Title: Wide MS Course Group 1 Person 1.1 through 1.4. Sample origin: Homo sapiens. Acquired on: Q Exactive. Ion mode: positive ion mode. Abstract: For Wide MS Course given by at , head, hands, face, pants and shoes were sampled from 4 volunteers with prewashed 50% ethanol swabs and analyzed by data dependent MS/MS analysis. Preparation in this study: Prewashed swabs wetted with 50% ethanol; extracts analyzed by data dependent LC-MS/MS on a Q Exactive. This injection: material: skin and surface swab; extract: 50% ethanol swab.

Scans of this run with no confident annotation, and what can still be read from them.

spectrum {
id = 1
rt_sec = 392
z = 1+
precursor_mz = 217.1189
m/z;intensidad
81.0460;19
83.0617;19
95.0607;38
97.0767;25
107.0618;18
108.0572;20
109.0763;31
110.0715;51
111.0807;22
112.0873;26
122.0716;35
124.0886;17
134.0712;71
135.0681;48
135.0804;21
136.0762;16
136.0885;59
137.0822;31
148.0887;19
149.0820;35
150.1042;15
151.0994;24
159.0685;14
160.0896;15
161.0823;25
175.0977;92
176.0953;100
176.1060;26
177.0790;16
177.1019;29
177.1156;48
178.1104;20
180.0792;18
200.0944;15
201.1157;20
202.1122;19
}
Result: Fragments with one fitting formula: 161.0823 C8H9N4+, 137.0822 C6H9N4+, 134.0712 C7H8N3+, 111.0807 C7H11O+, 110.0715 C5H8N3+, 109.0763 C6H9N2+, 97.0767 C5H9N2+, 95.0607 C5H7N2+. Formula: undetermined. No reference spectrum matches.

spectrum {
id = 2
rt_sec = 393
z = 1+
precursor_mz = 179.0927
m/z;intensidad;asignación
81.0452;5;C4H5N2+
83.0608;3;
95.0608;26;C5H7N2+
96.0559;7;C4H6N3+
97.0400;3;
97.0764;10;C5H9N2+
98.0719;3;
109.0764;4;C6H9N2+
110.0716;15;C5H8N3+
111.0918;7;C6H11N2+
111.9687;3;
112.0873;11;C5H10N3+
116.9721;8;
120.0558;7;C6H6N3+
121.0761;4;
122.0714;9;C6H8N3+
123.0917;3;
136.0869;15;C7H10N3+
137.0821;100;C6H9N4+
137.1069;5;
138.0658;4;C6H8N3O+
138.0860;7;
138.1022;15;
139.0613;6;C5H7N4O+
139.0976;10;
139.9877;4;
161.0822;7;C8H9N4+
162.1024;7;
163.0969;4;
179.0927;21;C8H11N4O+ precursor
}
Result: Ion C8H11N4O+, likely [M+H]+ of C8H10N4O; structure open. Estimated probability 0.84.

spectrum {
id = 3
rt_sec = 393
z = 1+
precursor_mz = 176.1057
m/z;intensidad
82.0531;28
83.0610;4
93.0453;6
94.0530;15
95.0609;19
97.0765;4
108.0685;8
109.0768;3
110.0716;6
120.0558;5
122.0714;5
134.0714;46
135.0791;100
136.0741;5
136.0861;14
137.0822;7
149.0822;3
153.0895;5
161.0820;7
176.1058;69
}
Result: Fragments with one fitting formula: 137.0822 C6H9N4+, 134.0714 C7H8N3+, 120.0558 C6H6N3+. Formula: undetermined. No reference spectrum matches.

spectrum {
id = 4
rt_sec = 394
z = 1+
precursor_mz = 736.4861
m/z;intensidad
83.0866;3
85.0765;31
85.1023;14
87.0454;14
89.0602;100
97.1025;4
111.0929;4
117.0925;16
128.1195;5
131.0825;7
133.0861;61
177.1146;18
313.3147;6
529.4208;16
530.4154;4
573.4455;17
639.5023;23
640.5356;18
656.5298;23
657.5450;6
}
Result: Precursor loses SO3 to 656.5298. Fragments with one fitting formula: 133.0861 C6H13O3+, 89.0602 C4H9O2+, 85.0765 C4H9N2+. Formula: undetermined. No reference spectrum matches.

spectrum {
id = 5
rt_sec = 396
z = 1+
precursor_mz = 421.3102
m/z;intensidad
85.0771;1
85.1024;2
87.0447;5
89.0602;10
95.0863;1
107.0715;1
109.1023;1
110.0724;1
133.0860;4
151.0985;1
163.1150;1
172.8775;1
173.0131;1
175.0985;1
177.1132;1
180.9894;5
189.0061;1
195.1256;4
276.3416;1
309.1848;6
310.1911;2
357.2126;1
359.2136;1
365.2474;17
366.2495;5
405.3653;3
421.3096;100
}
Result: Precursor loses C4H8 to 365.2474. Fragments with one fitting formula: 133.0860 C6H13O3+, 89.0602 C4H9O2+, 87.0447 C4H7O2+. Formula: undetermined. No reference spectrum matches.

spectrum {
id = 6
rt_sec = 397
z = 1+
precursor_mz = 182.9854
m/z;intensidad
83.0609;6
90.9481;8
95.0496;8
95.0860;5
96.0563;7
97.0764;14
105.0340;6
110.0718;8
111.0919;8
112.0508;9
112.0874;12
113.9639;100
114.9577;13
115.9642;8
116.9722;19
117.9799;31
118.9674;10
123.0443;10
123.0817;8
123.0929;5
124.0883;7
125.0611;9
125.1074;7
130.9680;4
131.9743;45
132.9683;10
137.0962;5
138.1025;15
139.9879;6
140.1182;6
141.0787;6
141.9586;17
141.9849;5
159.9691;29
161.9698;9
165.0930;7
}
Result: Reads as inorganic or metal-containing ion. Estimated probability 0.80.

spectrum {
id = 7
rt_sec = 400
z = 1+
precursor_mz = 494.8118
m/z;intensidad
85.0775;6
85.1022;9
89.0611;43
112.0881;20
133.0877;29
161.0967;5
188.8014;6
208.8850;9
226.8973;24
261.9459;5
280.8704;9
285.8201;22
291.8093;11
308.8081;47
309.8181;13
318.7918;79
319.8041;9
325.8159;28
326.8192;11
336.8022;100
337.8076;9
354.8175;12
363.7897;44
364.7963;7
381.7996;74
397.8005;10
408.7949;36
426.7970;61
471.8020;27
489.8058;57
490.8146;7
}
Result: Reads as inorganic or metal-containing ion. Estimated probability 0.80.

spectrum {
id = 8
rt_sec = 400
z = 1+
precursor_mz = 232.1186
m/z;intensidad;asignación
83.0611;45;C4H7N2+
95.0618;17;
97.0775;18;
98.0727;15;
107.0619;21;
108.0570;6;
109.0764;27;C6H9N2+
110.0717;36;C5H8N3+
111.0809;7;
111.0931;10;
112.0885;23;
122.0715;26;C6H8N3+
123.0935;13;
124.0870;24;C6H10N3+
134.0728;14;
136.0872;23;C7H10N3+
137.0839;17;C8H11NO+•
148.0759;7;C9H10NO+
148.0866;44;C8H10N3+
149.0723;8;
149.0841;32;C9H11NO+•
150.0662;100;C7H8N3O+
150.1045;22;
151.0997;34;C9H13NO+•
163.1000;16;
164.0940;9;C7H10N5+
173.0850;12;
175.0979;23;C9H11N4+
188.0958;15;
189.1163;18;
190.1114;34;
191.1184;7;
191.1317;16;
192.1274;19;
214.1112;7;
216.1275;19;
}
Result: Ion formula probably C11H14N5O+. The call may need more than this one scan. Estimated probability 0.63.
